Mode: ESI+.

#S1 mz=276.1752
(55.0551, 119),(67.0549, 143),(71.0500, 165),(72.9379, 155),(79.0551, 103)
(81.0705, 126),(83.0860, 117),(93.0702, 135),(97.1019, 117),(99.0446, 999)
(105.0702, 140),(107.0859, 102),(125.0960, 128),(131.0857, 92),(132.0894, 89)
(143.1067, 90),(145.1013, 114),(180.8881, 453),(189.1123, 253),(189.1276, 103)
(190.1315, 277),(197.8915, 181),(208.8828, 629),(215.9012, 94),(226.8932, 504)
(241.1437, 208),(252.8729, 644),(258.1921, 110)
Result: Best ion formula, uncertain: C20H22N+. A better scan would help confirm this. Some main peaks are unassigned, so the spectrum may be mixed. It comes off at 256 s.

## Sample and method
Source given for the study: chemicals
MS platform: Q Exactive Plus
Time: 45 min
Dose: 0.1 uM
Material: phenylacetyl L-glutamine
Setting: Metal surface
Study: Swabbing Project Massive Documents data
Accession: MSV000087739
